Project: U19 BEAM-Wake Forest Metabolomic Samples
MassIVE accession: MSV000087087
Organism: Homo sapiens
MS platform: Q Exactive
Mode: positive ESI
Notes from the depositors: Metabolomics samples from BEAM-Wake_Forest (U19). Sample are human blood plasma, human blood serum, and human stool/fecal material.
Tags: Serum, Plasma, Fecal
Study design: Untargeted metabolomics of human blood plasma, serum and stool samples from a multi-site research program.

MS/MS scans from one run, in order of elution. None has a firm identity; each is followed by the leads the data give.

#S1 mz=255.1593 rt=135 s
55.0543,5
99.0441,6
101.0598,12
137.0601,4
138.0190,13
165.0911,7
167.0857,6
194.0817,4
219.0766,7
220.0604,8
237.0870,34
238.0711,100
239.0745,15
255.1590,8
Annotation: Ion formula probably C14H23O4+. Another ion of the same compound would help confirm this. Much of the strong signal is not assigned to this ion.

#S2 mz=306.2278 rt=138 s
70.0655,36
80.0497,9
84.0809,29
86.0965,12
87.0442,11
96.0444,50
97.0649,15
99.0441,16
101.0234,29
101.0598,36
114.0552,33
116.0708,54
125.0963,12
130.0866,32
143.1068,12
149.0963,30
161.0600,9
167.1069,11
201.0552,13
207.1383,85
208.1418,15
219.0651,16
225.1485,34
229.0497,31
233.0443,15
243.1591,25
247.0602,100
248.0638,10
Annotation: Ion formula probably C15H32NO5+. A better scan would help confirm this. Estimated probability 0.78.
Assigned peaks: 87.0442: C4H7O2+; 97.0649: C6H9O+; 99.0441: C5H7O2+; 101.0234: C4H5O3+; 101.0598: C5H9O2+; 125.0963: C8H13O+; 143.1068: C8H15O2+; 149.0963: C10H13O+; 167.1069: C10H15O2+; 207.1383: C13H19O2+ (C2H13NO3 lost); 225.1485: C13H21O3+ (C2H11NO2 lost); 243.1591: C13H23O4+ (C2H9NO lost)

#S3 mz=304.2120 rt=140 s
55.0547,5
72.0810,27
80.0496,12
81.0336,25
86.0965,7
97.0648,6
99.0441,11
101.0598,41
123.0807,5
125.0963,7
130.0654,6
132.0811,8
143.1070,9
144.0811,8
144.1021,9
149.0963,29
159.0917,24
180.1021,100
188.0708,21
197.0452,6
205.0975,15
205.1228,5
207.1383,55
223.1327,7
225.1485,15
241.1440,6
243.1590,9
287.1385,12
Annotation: Composition C15H30NO5+; not identified further. A better scan would help confirm this. Estimated probability 0.96.
Assigned peaks: 55.0547: C4H7+; 81.0336: C5H5O+; 97.0648: C6H9O+; 99.0441: C5H7O2+; 101.0598: C5H9O2+; 123.0807: C8H11O+; 125.0963: C8H13O+; 143.1070: C8H15O2+; 149.0963: C10H13O+; 205.1228: C13H17O2+ (C2H13NO3 lost); 207.1383: C13H19O2+ (C2H11NO3 lost); 223.1327: C13H19O3+ (C2H11NO2 lost); 225.1485: C13H21O3+ (C2H9NO2 lost); 241.1440: C13H21O4+ (C2H9NO lost); 243.1590: C13H23O4+ (C2H7NO lost)
